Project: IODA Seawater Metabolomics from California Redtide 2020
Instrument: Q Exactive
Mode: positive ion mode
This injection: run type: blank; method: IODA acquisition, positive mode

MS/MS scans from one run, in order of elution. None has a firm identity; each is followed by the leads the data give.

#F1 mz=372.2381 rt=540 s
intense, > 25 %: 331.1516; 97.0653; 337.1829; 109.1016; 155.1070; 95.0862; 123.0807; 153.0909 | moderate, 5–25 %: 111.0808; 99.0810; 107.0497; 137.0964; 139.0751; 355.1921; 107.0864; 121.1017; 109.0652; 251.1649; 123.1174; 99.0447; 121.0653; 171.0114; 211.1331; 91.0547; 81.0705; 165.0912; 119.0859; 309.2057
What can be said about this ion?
C19H34NO6+; most likely C19H30O6 as [M+NH4]+. No structure assigned.
Assigned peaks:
  81.0705 C6H9+
  91.0547 C7H7+
  95.0862 C7H11+
  97.0653 C6H9O+
  99.0447 C5H7O2+
  99.0810 C6H11O+
  107.0497 C7H7O+
  107.0864 C8H11+
  109.0652 C7H9O+
  109.1016 C8H13+
  111.0808 C7H11O+
  119.0859 C9H11+
  121.0653 C8H9O+
  123.1174 C9H15+
  139.0751 C8H11O2+
  153.0909 C9H13O2+
  155.1070 C9H15O2+
  165.0912 C10H13O2+
  211.1331 C12H19O3+ (loss of C7H15NO3)
  251.1649 C15H23O3+ (loss of C4H11NO3)
  309.2057 C18H29O4+ (loss of CH5NO2)

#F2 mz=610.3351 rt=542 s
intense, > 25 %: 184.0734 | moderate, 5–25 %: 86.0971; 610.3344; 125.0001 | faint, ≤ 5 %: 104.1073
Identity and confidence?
Tentatively the lipid PS 22:1;O (C28H52NO11P, [M+H]+). This scan alone may not settle the call.
Assigned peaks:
  86.0971 C5H12N+
  125.0001 C2H6O4P+
  184.0734 C5H15NO4P+
  610.3344 C28H53NO11P+ (precursor)

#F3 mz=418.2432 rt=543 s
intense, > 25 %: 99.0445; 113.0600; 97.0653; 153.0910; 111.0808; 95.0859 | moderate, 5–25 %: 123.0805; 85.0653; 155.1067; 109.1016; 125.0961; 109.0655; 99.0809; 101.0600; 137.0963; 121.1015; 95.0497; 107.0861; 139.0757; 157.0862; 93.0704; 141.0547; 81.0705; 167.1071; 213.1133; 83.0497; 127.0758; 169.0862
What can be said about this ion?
Best ion formula, uncertain: C20H36NO8+.
Assigned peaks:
  81.0705 C6H9+
  83.0497 C5H7O+
  85.0653 C5H9O+
  93.0704 C7H9+
  95.0497 C6H7O+
  95.0859 C7H11+
  97.0653 C6H9O+
  99.0445 C5H7O2+
  99.0809 C6H11O+
  101.0600 C5H9O2+
  107.0861 C8H11+
  109.0655 C7H9O+
  109.1016 C8H13+
  111.0808 C7H11O+
  113.0600 C6H9O2+
  125.0961 C8H13O+
  127.0758 C7H11O2+
  139.0757 C8H11O2+
  141.0547 C7H9O3+
  153.0910 C9H13O2+
  155.1067 C9H15O2+
  157.0862 C8H13O3+
  167.1071 C10H15O2+
  169.0862 C9H13O3+
  213.1133 C11H17O4+

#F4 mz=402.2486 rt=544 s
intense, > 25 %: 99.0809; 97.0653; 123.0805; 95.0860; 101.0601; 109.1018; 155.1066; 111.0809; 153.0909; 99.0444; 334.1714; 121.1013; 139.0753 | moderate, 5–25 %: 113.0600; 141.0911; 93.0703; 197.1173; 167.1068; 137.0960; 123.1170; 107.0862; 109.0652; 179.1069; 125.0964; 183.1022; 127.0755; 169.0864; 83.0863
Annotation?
Best ion formula, uncertain: C20H36NO7+.
Assigned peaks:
  83.0863 C6H11+
  93.0703 C7H9+
  95.0860 C7H11+
  97.0653 C6H9O+
  99.0444 C5H7O2+
  99.0809 C6H11O+
  101.0601 C5H9O2+
  107.0862 C8H11+
  109.0652 C7H9O+
  109.1018 C8H13+
  111.0809 C7H11O+
  113.0600 C6H9O2+
  123.1170 C9H15+
  125.0964 C8H13O+
  127.0755 C7H11O2+
  139.0753 C8H11O2+
  141.0911 C8H13O2+
  153.0909 C9H13O2+
  155.1066 C9H15O2+
  167.1068 C10H15O2+
  169.0864 C9H13O3+
  179.1069 C11H15O2+
  183.1022 C10H15O3+
  197.1173 C11H17O3+

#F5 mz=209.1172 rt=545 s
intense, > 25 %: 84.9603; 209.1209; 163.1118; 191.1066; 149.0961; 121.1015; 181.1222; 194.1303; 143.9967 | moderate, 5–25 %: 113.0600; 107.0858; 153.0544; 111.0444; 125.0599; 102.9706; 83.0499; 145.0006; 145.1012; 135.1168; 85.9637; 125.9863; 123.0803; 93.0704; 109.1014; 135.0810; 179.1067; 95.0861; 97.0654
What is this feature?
Composition C12H17O3+; not identified further.
Assigned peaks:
  83.0499 C5H7O+ (loss of C7H10O2)
  93.0704 C7H9+ (loss of C5H8O3)
  95.0861 C7H11+ (loss of C5H6O3)
  97.0654 C6H9O+ (loss of C6H8O2)
  107.0858 C8H11+ (loss of C4H6O3)
  109.1014 C8H13+ (loss of C4H4O3)
  111.0444 C6H7O2+ (loss of C6H10O)
  113.0600 C6H9O2+ (loss of C6H8O)
  125.0599 C7H9O2+ (loss of C5H8O)
  135.0810 C9H11O+ (loss of C3H6O2)
  135.1168 C10H15+ (loss of C2H2O3)
  145.1012 C11H13+ (loss of CH2O2 + H2O)
  149.0961 C10H13O+ (loss of C2H4O2)
  153.0544 C8H9O3+ (loss of C4H8)
  163.1118 C11H15O+ (loss of CH2O2)
  179.1067 C11H15O2+ (loss of CH2O)
  181.1222 C11H17O2+ (loss of CO)
  191.1066 C12H15O2+ (loss of H2O)

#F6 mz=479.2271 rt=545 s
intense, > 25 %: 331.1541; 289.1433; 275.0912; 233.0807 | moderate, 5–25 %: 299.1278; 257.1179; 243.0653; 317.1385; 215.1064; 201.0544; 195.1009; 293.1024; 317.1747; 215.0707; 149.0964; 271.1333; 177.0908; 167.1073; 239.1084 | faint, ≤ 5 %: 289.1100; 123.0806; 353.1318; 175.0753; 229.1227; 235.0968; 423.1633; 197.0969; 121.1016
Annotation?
Tentative formulas, best first: C25H35O9+ (93% of fragment height). The first would be C25H34O9 as [M+H]+. Assuming C25H35O9+: fragments: 331.1541 C19H23O5+, 317.1747 C19H25O4+, 317.1385 C18H21O5+, 299.1278 C18H19O4+, 293.1024 C15H17O6+, 289.1433 C17H21O4+, 275.0912 C15H15O5+, 271.1333 C17H19O3+, 257.1179 C16H17O3+, 243.0653 C14H11O4+, 239.1084 C16H15O2+, 233.0807 C13H13O4+, 229.1227 C15H17O2+, 215.1064 C14H15O2+, 215.0707 C13H11O3+, 201.0544 C12H9O3+, 177.0908 C11H13O2+, 175.0753 C11H11O2+, 167.1073 C10H15O2+, 149.0964 C10H13O+.

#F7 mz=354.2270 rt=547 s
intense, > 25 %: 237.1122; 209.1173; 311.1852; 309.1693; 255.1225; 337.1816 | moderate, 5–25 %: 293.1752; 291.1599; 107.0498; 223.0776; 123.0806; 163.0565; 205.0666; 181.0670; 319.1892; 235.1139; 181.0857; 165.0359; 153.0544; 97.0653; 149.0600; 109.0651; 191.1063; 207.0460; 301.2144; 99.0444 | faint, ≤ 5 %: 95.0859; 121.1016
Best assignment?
Best ion formula, uncertain: C19H32NO5+.
Assigned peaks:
  95.0859 C7H11+
  97.0653 C6H9O+
  99.0444 C5H7O2+
  107.0498 C7H7O+
  109.0651 C7H9O+
  149.0600 C9H9O2+
  153.0544 C8H9O3+
  181.0857 C10H13O3+ (loss of C9H19NO2)
  191.1063 C12H15O2+ (loss of C7H17NO3)
  209.1173 C12H17O3+ (loss of C7H15NO2)
  237.1122 C13H17O4+ (loss of C6H15NO)
  255.1225 C13H19O5+ (loss of C6H13N)
  291.1599 C17H23O4+ (loss of C2H9NO)
  293.1752 C17H25O4+ (loss of C2H7NO)
  309.1693 C17H25O5+ (loss of C2H7N)
  311.1852 C17H27O5+ (loss of C2H5N)

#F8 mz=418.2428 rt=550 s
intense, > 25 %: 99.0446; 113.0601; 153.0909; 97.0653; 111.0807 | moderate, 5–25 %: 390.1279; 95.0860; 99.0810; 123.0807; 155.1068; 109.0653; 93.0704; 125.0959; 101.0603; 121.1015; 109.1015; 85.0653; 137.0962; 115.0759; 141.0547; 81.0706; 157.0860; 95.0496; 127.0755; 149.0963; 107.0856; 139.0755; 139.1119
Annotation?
Best ion formula, uncertain: C20H36NO8+.
Assigned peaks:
  81.0706 C6H9+
  85.0653 C5H9O+
  93.0704 C7H9+
  95.0496 C6H7O+
  95.0860 C7H11+
  97.0653 C6H9O+
  99.0446 C5H7O2+
  99.0810 C6H11O+
  101.0603 C5H9O2+
  107.0856 C8H11+
  109.0653 C7H9O+
  109.1015 C8H13+
  111.0807 C7H11O+
  113.0601 C6H9O2+
  115.0759 C6H11O2+
  125.0959 C8H13O+
  127.0755 C7H11O2+
  139.0755 C8H11O2+
  139.1119 C9H15O+
  141.0547 C7H9O3+
  149.0963 C10H13O+
  153.0909 C9H13O2+
  155.1068 C9H15O2+
  157.0860 C8H13O3+

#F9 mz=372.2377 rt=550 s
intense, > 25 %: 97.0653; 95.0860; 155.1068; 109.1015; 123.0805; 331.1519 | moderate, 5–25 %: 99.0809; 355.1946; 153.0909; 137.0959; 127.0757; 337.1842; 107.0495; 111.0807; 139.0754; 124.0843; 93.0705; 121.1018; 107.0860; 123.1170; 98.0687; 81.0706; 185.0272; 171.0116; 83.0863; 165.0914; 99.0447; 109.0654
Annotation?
C19H34NO6+; most likely C19H30O6 as [M+NH4]+. No structure assigned.
Assigned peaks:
  81.0706 C6H9+
  83.0863 C6H11+
  93.0705 C7H9+
  95.0860 C7H11+
  97.0653 C6H9O+
  99.0447 C5H7O2+
  99.0809 C6H11O+
  107.0495 C7H7O+
  107.0860 C8H11+
  109.0654 C7H9O+
  109.1015 C8H13+
  111.0807 C7H11O+
  123.1170 C9H15+
  127.0757 C7H11O2+
  139.0754 C8H11O2+
  153.0909 C9H13O2+
  155.1068 C9H15O2+
  165.0914 C10H13O2+

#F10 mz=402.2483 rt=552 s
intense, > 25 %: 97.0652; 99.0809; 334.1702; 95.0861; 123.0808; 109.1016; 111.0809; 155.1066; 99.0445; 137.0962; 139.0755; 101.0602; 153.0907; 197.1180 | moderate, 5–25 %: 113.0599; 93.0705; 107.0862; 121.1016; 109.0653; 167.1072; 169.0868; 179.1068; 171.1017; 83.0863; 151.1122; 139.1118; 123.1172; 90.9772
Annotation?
Best ion formula, uncertain: C20H36NO7+.
Assigned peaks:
  83.0863 C6H11+
  93.0705 C7H9+
  95.0861 C7H11+
  97.0652 C6H9O+
  99.0445 C5H7O2+
  99.0809 C6H11O+
  101.0602 C5H9O2+
  107.0862 C8H11+
  109.0653 C7H9O+
  109.1016 C8H13+
  111.0809 C7H11O+
  113.0599 C6H9O2+
  123.1172 C9H15+
  139.0755 C8H11O2+
  139.1118 C9H15O+
  151.1122 C10H15O+
  153.0907 C9H13O2+
  155.1066 C9H15O2+
  167.1072 C10H15O2+
  169.0868 C9H13O3+
  171.1017 C9H15O3+
  179.1068 C11H15O2+
  197.1180 C11H17O3+

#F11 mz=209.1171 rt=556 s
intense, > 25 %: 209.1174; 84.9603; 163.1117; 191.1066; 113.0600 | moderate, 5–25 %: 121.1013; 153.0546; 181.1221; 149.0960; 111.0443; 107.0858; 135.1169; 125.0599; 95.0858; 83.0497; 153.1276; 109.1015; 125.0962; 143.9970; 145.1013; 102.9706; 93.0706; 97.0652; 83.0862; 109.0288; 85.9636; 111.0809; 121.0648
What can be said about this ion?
Composition C12H17O3+; not identified further. Possibly formed in the source.
Assigned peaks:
  83.0497 C5H7O+ (loss of C7H10O2)
  83.0862 C6H11+ (loss of C6H6O3)
  93.0706 C7H9+ (loss of C5H8O3)
  95.0858 C7H11+ (loss of C5H6O3)
  97.0652 C6H9O+ (loss of C6H8O2)
  107.0858 C8H11+ (loss of C4H6O3)
  109.0288 C6H5O2+ (loss of C6H12O)
  109.1015 C8H13+ (loss of C4H4O3)
  111.0443 C6H7O2+ (loss of C6H10O)
  111.0809 C7H11O+ (loss of C5H6O2)
  113.0600 C6H9O2+ (loss of C6H8O)
  121.0648 C8H9O+ (loss of C4H8O2)
  125.0599 C7H9O2+ (loss of C5H8O)
  125.0962 C8H13O+ (loss of C4H4O2)
  135.1169 C10H15+ (loss of C2H2O3)
  145.1013 C11H13+ (loss of CH2O2 + H2O)
  149.0960 C10H13O+ (loss of C2H4O2)
  153.0546 C8H9O3+ (loss of C4H8)
  153.1276 C10H17O+ (loss of C2O2)
  163.1117 C11H15O+ (loss of CH2O2)
  181.1221 C11H17O2+ (loss of CO)
  191.1066 C12H15O2+ (loss of H2O)
  209.1174 C12H17O3+ (precursor)

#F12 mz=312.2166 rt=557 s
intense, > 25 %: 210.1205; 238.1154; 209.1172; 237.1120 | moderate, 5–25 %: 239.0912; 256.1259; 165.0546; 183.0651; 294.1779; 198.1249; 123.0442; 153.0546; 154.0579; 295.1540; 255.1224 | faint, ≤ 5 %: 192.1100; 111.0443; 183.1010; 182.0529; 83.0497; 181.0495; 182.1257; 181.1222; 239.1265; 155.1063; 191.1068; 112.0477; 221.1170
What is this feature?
C17H30NO4+; most likely C17H26O4 as [M+NH4]+. No structure assigned. Some main peaks are unassigned, so the spectrum may be mixed.

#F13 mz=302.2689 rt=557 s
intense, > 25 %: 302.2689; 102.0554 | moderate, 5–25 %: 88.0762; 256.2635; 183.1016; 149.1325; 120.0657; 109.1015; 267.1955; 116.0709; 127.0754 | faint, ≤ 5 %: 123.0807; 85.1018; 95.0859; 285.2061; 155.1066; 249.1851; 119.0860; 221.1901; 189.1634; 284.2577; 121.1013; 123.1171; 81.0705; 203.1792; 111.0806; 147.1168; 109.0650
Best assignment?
Likely CCCCCCCCCCCCCNC(C(=O)O)C(C)O or a close isomer (C17H35NO3, [M+H]+).
Structure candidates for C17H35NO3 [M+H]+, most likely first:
  0.41 CCCCCCCCCCCCCNC(C(=O)O)C(C)O
  0.59 other
Assigned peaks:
  81.0705 C6H9+
  85.1018 C6H13+
  88.0762 C4H10NO+
  95.0859 C7H11+
  102.0554 C4H8NO2+
  109.0650 C7H9O+ (loss of C10H27NO2)
  109.1015 C8H13+ (loss of C9H23NO3)
  111.0806 C7H11O+ (loss of C10H25NO2)
  116.0709 C5H10NO2+ (loss of C12H26O)
  119.0860 C9H11+ (loss of C8H25NO3)
  120.0657 C4H10NO3+ (loss of C13H26)
  123.1171 C9H15+ (loss of C8H21NO3)
  127.0754 C7H11O2+ (loss of C10H25NO)
  147.1168 C11H15+ (loss of C6H21NO3)
  149.1325 C11H17+ (loss of C6H19NO3)
  155.1066 C9H15O2+ (loss of C8H21NO)
  189.1634 C14H21+ (loss of C3H15NO3)
  203.1792 C15H23+ (loss of C2H13NO3)
  221.1901 C15H25O+ (loss of C2H11NO2)
  256.2635 C16H34NO+ (loss of CH2O2)
  284.2577 C17H34NO2+ (loss of H2O)
  302.2689 C17H36NO3+ (precursor)

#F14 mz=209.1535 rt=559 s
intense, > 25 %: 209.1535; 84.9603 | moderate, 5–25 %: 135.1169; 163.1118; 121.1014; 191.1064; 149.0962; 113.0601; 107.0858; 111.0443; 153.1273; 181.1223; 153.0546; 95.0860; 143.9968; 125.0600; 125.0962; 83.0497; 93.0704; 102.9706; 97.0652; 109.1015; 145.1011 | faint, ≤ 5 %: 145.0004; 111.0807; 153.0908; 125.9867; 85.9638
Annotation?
C13H21O2+; most likely C13H20O2 as [M+H]+. No structure assigned.
Structure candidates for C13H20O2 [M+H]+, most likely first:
  0.12 CC(=O)C=CC12OC1(C)CCCC2(C)C
  0.88 other
Assigned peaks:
  83.0497 C5H7O+ (loss of C8H14O)
  93.0704 C7H9+ (loss of C6H12O2)
  95.0860 C7H11+ (loss of C6H10O2)
  97.0652 C6H9O+ (loss of C7H12O)
  107.0858 C8H11+ (loss of C5H10O2)
  109.1015 C8H13+ (loss of C5H8O2)
  111.0443 C6H7O2+ (loss of C7H14)
  111.0807 C7H11O+ (loss of C6H10O)
  113.0601 C6H9O2+ (loss of C7H12)
  125.0600 C7H9O2+ (loss of C6H12)
  125.0962 C8H13O+ (loss of C5H8O)
  135.1169 C10H15+ (loss of C3H6O2)
  145.1011 C11H13+ (loss of C2H8O2)
  149.0962 C10H13O+ (loss of C3H8O)
  153.0908 C9H13O2+ (loss of C4H8)
  153.1273 C10H17O+ (loss of C3H4O)
  163.1118 C11H15O+ (loss of C2H6O)
  181.1223 C11H17O2+ (loss of C2H4)
  209.1535 C13H21O2+ (precursor)

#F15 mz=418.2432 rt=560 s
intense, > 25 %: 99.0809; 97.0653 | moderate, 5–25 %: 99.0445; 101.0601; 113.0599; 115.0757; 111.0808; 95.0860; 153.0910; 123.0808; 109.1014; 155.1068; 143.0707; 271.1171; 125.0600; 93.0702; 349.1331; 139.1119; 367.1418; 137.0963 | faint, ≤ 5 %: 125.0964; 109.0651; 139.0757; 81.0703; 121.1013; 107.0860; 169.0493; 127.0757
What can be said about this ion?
C20H36NO8+; most likely C20H32O8 as [M+NH4]+. No structure assigned.
Assigned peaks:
  81.0703 C6H9+
  93.0702 C7H9+
  95.0860 C7H11+
  97.0653 C6H9O+
  99.0445 C5H7O2+
  99.0809 C6H11O+
  101.0601 C5H9O2+
  109.0651 C7H9O+
  109.1014 C8H13+
  111.0808 C7H11O+
  113.0599 C6H9O2+
  115.0757 C6H11O2+
  125.0600 C7H9O2+
  125.0964 C8H13O+
  139.0757 C8H11O2+
  139.1119 C9H15O+
  143.0707 C7H11O3+
  153.0910 C9H13O2+
  155.1068 C9H15O2+
  271.1171 C13H19O6+ (loss of C7H17NO2)

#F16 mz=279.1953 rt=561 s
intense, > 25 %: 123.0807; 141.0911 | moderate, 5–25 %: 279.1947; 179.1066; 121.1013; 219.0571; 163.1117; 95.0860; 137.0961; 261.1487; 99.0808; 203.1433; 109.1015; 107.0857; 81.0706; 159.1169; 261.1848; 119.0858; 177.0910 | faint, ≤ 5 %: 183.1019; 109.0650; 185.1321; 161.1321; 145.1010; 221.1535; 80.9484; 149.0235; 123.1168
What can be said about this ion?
Composition C17H27O3+; not identified further. This scan alone may not settle the call.
Assigned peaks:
  81.0706 C6H9+ (loss of C11H18O3)
  95.0860 C7H11+ (loss of C10H16O3)
  99.0808 C6H11O+ (loss of C11H16O2)
  107.0857 C8H11+ (loss of C9H16O3)
  109.0650 C7H9O+ (loss of C10H18O2)
  109.1015 C8H13+ (loss of C9H14O3)
  119.0858 C9H11+ (loss of C8H16O3)
  141.0911 C8H13O2+ (loss of C9H14O)
  145.1010 C11H13+ (loss of C6H14O3)
  159.1169 C12H15+ (loss of C5H12O3)
  161.1321 C12H17+ (loss of C5H10O3)
  163.1117 C11H15O+ (loss of C6H12O2)
  177.0910 C11H13O2+ (loss of C6H14O)
  179.1066 C11H15O2+ (loss of C6H12O)
  183.1019 C10H15O3+ (loss of C7H12)
  185.1321 C14H17+ (loss of C3H10O3)
  203.1433 C14H19O+ (loss of C3H8O2)
  221.1535 C14H21O2+ (loss of C3H6O)
  261.1848 C17H25O2+ (loss of H2O)
  279.1947 C17H27O3+ (precursor)

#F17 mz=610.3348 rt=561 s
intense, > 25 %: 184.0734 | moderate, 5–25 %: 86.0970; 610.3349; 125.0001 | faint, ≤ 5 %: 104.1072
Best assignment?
Tentatively the lipid PS 22:1;O (C28H52NO11P, [M+H]+). This scan alone may not settle the call.
Assigned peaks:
  86.0970 C5H12N+
  125.0001 C2H6O4P+
  184.0734 C5H15NO4P+
  610.3349 C28H53NO11P+ (precursor)

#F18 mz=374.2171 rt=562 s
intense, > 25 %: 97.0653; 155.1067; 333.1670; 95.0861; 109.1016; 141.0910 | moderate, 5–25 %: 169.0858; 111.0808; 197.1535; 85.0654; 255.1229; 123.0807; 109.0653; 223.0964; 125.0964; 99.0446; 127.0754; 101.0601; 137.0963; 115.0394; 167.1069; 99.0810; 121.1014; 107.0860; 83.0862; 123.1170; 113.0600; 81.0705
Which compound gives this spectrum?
C18H32NO7+; most likely C18H28O7 as [M+NH4]+. No structure assigned.
Assigned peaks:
  81.0705 C6H9+
  83.0862 C6H11+
  85.0654 C5H9O+
  95.0861 C7H11+
  97.0653 C6H9O+
  99.0446 C5H7O2+
  99.0810 C6H11O+
  101.0601 C5H9O2+
  107.0860 C8H11+
  109.0653 C7H9O+
  109.1016 C8H13+
  111.0808 C7H11O+
  113.0600 C6H9O2+
  115.0394 C5H7O3+
  123.1170 C9H15+
  125.0964 C8H13O+
  127.0754 C7H11O2+
  141.0910 C8H13O2+
  155.1067 C9H15O2+
  167.1069 C10H15O2+
  169.0858 C9H13O3+
  197.1535 C12H21O2+ (loss of C6H11NO5)
  255.1229 C13H19O5+ (loss of C5H13NO2)

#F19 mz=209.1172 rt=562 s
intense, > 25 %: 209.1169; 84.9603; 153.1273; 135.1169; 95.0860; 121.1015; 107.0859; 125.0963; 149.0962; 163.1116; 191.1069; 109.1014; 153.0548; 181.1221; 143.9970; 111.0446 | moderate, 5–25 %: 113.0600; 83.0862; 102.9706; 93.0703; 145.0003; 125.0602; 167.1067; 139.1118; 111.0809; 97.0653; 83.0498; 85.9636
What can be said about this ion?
Composition C12H17O3+; not identified further.
Assigned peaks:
  83.0498 C5H7O+ (loss of C7H10O2)
  83.0862 C6H11+ (loss of C6H6O3)
  93.0703 C7H9+ (loss of C5H8O3)
  95.0860 C7H11+ (loss of C5H6O3)
  97.0653 C6H9O+ (loss of C6H8O2)
  107.0859 C8H11+ (loss of C4H6O3)
  109.1014 C8H13+ (loss of C4H4O3)
  111.0446 C6H7O2+ (loss of C6H10O)
  111.0809 C7H11O+ (loss of C5H6O2)
  113.0600 C6H9O2+ (loss of C6H8O)
  125.0602 C7H9O2+ (loss of C5H8O)
  125.0963 C8H13O+ (loss of C4H4O2)
  135.1169 C10H15+ (loss of C2H2O3)
  139.1118 C9H15O+ (loss of C3H2O2)
  149.0962 C10H13O+ (loss of C2H4O2)
  153.0548 C8H9O3+ (loss of C4H8)
  153.1273 C10H17O+ (loss of C2O2)
  163.1116 C11H15O+ (loss of CH2O2)
  167.1067 C10H15O2+ (loss of C2H2O)
  181.1221 C11H17O2+ (loss of CO)
  191.1069 C12H15O2+ (loss of H2O)
  209.1169 C12H17O3+ (precursor)
